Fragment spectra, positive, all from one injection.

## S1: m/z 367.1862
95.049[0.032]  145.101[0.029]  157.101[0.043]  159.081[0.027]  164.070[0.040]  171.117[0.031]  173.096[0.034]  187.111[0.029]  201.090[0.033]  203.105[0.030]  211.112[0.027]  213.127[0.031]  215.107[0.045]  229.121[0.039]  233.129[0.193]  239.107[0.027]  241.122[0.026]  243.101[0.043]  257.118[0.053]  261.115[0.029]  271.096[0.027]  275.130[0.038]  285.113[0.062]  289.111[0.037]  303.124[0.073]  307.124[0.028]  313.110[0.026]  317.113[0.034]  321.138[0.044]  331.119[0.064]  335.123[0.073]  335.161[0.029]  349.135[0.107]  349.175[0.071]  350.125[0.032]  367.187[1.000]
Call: Low-mass fragments fit 171.117 C13H15+, 157.101 C12H13+, 95.049 C6H7O+. No confident formula. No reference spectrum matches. RT = 3.8 min

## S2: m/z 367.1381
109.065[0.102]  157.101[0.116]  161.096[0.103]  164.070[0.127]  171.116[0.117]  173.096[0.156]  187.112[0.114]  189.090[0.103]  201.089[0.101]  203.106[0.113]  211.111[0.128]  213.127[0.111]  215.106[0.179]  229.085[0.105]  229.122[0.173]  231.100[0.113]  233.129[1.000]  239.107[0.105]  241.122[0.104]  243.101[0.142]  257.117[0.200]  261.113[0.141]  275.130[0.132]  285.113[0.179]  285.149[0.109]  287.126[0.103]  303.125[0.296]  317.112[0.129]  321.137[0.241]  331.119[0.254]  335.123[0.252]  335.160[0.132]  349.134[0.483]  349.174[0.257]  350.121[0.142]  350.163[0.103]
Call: Low-mass fragments fit 171.116 C13H15+, 157.101 C12H13+, 109.065 C7H9O+. No confident formula. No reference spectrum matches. RT = 3.8 min

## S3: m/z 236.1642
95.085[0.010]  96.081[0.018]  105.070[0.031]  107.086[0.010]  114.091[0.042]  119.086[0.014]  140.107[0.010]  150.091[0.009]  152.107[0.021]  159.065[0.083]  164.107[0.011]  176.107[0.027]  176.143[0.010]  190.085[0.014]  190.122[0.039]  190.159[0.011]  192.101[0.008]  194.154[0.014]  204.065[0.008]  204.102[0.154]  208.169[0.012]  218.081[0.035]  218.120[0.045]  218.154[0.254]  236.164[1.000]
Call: Low-mass fragments fit 152.107 C9H14NO+, 119.086 C9H11+, 114.091 C6H12NO+, 105.070 C8H9+, 96.081 C6H10N+. No confident formula. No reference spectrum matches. RT = 3.9 min

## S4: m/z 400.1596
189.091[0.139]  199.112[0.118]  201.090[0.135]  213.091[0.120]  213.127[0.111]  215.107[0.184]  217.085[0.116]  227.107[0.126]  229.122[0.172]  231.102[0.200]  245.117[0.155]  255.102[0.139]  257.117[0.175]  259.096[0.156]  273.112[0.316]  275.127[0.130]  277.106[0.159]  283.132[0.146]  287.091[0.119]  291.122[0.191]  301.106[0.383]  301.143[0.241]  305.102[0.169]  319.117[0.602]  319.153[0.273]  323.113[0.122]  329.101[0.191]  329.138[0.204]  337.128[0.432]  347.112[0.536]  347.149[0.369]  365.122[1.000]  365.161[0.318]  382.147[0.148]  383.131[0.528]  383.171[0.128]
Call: No confident formula. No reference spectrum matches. RT = 3.8 min

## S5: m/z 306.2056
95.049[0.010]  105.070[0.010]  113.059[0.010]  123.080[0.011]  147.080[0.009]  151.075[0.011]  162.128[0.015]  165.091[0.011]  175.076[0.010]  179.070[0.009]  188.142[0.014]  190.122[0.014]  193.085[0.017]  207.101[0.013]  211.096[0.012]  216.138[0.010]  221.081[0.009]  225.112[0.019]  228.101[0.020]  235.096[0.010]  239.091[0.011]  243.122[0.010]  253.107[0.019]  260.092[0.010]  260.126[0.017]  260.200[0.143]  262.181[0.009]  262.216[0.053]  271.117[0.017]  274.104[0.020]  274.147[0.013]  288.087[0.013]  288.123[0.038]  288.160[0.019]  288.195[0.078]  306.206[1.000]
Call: Low-mass fragments fit 162.128 C11H16N+, 123.080 C8H11O+, 113.059 C6H9O2+, 105.070 C8H9+, 95.049 C6H7O+. No confident formula. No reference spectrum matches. RT = 3.8 min

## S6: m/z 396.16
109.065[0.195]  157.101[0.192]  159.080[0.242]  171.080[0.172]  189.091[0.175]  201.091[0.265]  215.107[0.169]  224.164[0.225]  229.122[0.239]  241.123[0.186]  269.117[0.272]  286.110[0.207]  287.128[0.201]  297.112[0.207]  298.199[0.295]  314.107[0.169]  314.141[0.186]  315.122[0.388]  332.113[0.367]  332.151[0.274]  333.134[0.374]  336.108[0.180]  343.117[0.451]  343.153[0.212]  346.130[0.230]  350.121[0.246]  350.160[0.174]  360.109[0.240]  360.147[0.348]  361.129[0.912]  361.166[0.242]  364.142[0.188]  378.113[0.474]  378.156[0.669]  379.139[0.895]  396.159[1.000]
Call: Low-mass fragments fit 157.101 C12H13+, 109.065 C7H9O+. No confident formula. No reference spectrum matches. RT = 3.8 min

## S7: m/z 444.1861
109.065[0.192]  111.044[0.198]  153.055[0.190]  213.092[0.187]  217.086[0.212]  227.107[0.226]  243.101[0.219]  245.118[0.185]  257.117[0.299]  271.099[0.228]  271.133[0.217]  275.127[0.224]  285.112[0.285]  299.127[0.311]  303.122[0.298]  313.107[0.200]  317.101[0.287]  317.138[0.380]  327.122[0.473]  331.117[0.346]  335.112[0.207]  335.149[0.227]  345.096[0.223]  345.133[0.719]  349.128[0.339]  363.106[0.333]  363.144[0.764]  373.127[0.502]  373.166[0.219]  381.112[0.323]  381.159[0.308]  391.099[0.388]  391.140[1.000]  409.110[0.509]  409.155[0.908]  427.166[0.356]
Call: Low-mass fragments fit 153.055 C8H9O3+, 111.044 C6H7O2+, 109.065 C7H9O+. No confident formula. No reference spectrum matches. RT = 3.9 min

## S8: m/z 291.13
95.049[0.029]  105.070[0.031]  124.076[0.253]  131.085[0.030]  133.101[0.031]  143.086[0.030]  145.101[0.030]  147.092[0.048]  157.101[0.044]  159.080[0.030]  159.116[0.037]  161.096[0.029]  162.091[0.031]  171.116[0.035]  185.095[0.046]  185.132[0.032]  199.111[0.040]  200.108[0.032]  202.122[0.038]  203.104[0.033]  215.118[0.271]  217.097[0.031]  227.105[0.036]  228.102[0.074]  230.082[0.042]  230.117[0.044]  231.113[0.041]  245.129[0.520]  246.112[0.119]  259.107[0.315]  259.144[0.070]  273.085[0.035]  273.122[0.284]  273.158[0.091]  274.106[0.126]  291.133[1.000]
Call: Low-mass fragments fit 147.092 C9H11N2+, 131.085 C10H11+, 124.076 C7H10NO+, 105.070 C8H9+, 95.049 C6H7O+. No confident formula. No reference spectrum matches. RT = 3.9 min
